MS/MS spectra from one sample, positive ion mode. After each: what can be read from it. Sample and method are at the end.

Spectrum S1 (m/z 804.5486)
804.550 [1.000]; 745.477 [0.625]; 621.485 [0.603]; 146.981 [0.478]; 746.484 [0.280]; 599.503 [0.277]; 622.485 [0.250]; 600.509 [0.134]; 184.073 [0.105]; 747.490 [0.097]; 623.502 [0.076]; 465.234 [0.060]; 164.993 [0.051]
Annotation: C44H80NNaO8P+; most likely C44H80NO8P as [M+Na]+. No structure assigned. Likely class: Glycerophospholipids. Retention 12.9 min.
Fragment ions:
- 146.981 C2H5NaO4P+
- 164.993 C2H7NaO5P+
- 745.477 C41H71NaO8P+
- 746.484 C41H72NaO8P+•
- 804.550 precursor

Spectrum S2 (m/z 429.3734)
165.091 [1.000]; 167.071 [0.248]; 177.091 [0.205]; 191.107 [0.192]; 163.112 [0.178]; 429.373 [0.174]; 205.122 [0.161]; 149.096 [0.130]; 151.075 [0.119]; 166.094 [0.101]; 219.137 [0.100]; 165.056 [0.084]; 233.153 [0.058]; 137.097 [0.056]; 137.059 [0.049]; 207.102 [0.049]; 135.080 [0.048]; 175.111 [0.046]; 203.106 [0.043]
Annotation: Ion formula probably C29H49O2+. Retention 10.7 min.
Fragment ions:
- 135.080 C9H11O+
- 137.059 C8H9O2+
- 137.097 C9H13O+
- 149.096 C10H13O+
- 151.075 C9H11O2+
- 163.112 C11H15O+
- 165.091 C10H13O2+
- 175.111 C12H15O+
- 177.091 C11H13O2+
- 191.107 C12H15O2+
- 203.106 C13H15O2+
- 205.122 C13H17O2+
- 219.137 C14H19O2+
- 233.153 C15H21O2+
- 429.373 precursor
Structure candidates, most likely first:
- Cc1c(C)c2c(c(C)c1O)C=CC(C)(CCCC(C)CCCC(C)CCCC(C)C)O2 as [M+H]+ 30%
- Tocopherylquinone, CC1=C(C)C(=O)C(CCC(C)(O)CCCC(C)CCCC(C)CCCC(C)C)=C(C)C1=O as [M+H-H2O]+ 7%
- other 63%

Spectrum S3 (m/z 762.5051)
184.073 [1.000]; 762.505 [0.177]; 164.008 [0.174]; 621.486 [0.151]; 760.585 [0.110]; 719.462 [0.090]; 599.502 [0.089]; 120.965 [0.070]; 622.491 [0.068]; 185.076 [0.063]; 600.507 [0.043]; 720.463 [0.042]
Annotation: Ion formula probably C41H74NNaO8P+. Likely class: Glycerophospholipids. Retention 10.9 min.
Fragment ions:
- 164.008 C2H8NNaO4P+
- 719.462 C39H69NaO8P+
- 762.505 precursor

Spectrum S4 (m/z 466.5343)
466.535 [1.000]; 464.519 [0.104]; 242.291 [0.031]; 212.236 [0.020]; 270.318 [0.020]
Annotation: The ion is C32H68N+. Retention 12.1 min.

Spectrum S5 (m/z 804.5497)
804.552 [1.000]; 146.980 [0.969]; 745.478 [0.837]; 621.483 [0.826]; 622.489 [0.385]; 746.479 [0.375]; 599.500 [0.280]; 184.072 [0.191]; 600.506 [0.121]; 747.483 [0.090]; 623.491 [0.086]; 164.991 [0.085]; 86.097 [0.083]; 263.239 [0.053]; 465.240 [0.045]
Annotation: The ion is C44H80NNaO8P+. Likely class: Glycerophospholipids. Retention 11.9 min.
Fragment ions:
- 86.097 C5H12N+
- 465.240 C25H38O6P+
- 745.478 C41H71NaO8P+
- 804.552 precursor

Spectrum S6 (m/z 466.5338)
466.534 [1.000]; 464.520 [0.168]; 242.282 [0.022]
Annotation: Ion formula probably C32H68N+. Retention 12.1 min.

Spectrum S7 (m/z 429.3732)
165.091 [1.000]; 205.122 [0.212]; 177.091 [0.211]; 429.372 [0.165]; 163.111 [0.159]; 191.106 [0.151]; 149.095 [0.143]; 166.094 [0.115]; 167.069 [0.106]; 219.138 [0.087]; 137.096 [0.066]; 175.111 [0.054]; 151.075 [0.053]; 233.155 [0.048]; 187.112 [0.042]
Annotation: C29H49O2+; most likely C29H48O2 as [M+H]+. No structure assigned. Likely class: Prenol lipids. Retention 10.7 min.
Fragment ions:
- 137.096 C9H13O+
- 149.095 C10H13O+
- 151.075 C9H11O2+
- 163.111 C11H15O+
- 165.091 C10H13O2+
- 175.111 C12H15O+
- 177.091 C11H13O2+
- 187.112 C13H15O+
- 191.106 C12H15O2+
- 205.122 C13H17O2+
- 219.138 C14H19O2+
- 429.372 precursor
Structure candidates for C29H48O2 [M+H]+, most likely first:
- C=C(C)CCCC(C)CCCC(C)CCCC1(C)CCc2c(C)c(O)c(C)c(C)c2O1 30%
- C=C(C)C(CCC(C)CCCC(C)C)CCC1(C)CCc2c(C)c(O)c(C)c(C)c2O1 3%
- other 67%

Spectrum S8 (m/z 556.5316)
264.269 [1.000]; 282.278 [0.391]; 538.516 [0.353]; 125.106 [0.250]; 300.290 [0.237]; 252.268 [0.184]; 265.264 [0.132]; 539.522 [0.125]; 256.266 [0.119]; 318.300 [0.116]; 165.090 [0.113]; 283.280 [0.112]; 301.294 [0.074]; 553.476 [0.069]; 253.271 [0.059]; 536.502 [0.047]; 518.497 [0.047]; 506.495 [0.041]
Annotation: A weak lead: Cer 34:0;O3, C34H69NO4, [M+H]+. The call may need more than this one scan. Retention 11.1 min.
Fragment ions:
- 252.268 C17H34N+
- 264.269 C18H34N+
- 282.278 C18H36NO+
- 300.290 C18H38NO2+
- 318.300 C18H40NO3+

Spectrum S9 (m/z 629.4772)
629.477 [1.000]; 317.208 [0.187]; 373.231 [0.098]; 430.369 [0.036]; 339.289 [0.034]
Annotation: Ion formula probably C37H66NaO6+. Retention 10.9 min.
Fragment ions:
- 317.208 C18H30NaO3+
- 339.289 C21H39O3+
- 629.477 precursor

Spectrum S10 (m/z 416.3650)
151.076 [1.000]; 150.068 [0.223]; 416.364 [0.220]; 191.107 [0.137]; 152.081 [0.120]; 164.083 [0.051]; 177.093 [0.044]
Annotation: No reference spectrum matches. Formula candidates: C24H51NO2P+ (78% of fragment height). Fragments with one fitting formula: 151.076 C9H11O2+. Retention 10.9 min.

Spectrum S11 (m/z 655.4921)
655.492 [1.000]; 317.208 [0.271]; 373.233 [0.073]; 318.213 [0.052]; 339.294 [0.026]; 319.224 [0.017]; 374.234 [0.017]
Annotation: Ion formula probably C39H68NaO6+. Retention 11.0 min.
Fragment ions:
- 317.208 C18H30NaO3+
- 319.224 C18H32NaO3+
- 655.492 precursor

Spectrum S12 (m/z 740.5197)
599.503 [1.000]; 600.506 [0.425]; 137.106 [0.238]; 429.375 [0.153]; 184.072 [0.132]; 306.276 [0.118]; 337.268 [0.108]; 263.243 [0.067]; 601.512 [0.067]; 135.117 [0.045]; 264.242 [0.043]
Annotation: Ion formula probably C41H75NO8P+. A better scan would help confirm this. Retention 11.9 min.

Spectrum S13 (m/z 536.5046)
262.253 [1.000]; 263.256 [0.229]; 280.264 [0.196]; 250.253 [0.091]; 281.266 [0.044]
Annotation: A weak lead: Cer 34:2;O2, C34H65NO3, [M+H]+. Retention 11.1 min.
Fragment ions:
- 250.253 C17H32N+
- 262.253 C18H32N+
- 280.264 C18H34NO+

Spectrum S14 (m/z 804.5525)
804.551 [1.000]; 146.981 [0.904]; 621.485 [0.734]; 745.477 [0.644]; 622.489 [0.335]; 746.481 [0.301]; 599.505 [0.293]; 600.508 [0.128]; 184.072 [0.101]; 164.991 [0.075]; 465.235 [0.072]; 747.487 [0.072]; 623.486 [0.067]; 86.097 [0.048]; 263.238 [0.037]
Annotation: C44H80NNaO8P+; most likely C44H80NO8P as [M+Na]+. No structure assigned. Likely class: Glycerophospholipids. Retention 12.4 min.
Fragment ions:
- 86.097 C5H12N+
- 146.981 C2H5NaO4P+
- 164.991 C2H7NaO5P+
- 263.238 C18H31O+
- 745.477 C41H71NaO8P+
- 804.551 precursor

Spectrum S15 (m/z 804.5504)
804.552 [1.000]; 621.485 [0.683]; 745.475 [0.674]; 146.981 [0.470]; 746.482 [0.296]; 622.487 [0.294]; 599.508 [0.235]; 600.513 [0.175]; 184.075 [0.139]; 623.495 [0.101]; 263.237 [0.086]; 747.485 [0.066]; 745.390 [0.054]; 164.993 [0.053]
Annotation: C44H80NNaO8P+; most likely C44H80NO8P as [M+Na]+. No structure assigned. Likely class: Glycerophospholipids. Retention 12.9 min.
Fragment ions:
- 146.981 C2H5NaO4P+
- 164.993 C2H7NaO5P+
- 184.075 C12H10NO+
- 263.237 C18H31O+
- 599.508 C42H65NO+•
- 745.475 C41H71NaO8P+
- 746.482 C41H72NaO8P+•
- 804.552 precursor

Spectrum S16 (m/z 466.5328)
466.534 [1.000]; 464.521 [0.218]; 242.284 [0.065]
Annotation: Ion formula probably C32H68N+. A better scan would help confirm this. Retention 12.0 min.

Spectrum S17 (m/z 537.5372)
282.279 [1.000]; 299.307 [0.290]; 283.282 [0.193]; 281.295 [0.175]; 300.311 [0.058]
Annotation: [M+H]+ of C34H68N2O2; a weak lead is N-[2-(hexadecanoylamino)ethyl]hexadecanamide, CCCCCCCCCCCCCCCC(=O)NCCNC(=O)CCCCCCCCCCCCCCC or something close to it. Likely class: Fatty Acyls. Retention 11.9 min.
Fragment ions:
- 281.295 C18H37N2+
- 282.279 C18H36NO+
Structure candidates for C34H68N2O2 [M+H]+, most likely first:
- N-[2-(hexadecanoylamino)ethyl]hexadecanamide, CCCCCCCCCCCCCCCC(=O)NCCNC(=O)CCCCCCCCCCCCCCC 68%
- other 32%

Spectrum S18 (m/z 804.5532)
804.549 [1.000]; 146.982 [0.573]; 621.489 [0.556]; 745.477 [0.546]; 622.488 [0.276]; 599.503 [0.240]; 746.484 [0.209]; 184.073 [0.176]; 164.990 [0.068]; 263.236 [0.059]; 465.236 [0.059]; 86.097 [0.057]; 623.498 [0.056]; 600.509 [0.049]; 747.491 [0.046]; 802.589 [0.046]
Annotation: C44H80NNaO8P+; most likely C44H80NO8P as [M+Na]+. No structure assigned. Likely class: Glycerophospholipids. Retention 11.8 min.
Fragment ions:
- 86.097 C5H12N+
- 146.982 C2H5NaO4P+
- 263.236 C18H31O+
- 465.236 C23H39NaO6P+
- 599.503 C39H67O4+
- 621.489 C41H65O4+
- 745.477 C41H71NaO8P+
- 746.484 C41H72NaO8P+•
- 747.491 C41H73NaO8P+
- 804.549 precursor

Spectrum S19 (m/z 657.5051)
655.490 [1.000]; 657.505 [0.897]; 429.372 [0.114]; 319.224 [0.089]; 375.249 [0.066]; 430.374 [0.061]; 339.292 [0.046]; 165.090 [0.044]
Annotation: The ion is C39H70NaO6+. Retention 10.8 min.

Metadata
Source given for the study: food metagenome
Acquired on: maXis
Preparation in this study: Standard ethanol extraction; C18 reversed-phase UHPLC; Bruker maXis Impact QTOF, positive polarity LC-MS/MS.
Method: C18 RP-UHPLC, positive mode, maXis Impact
Extract: ethanol
Project: GFOP - Food - Plate11 grain nut
Accession: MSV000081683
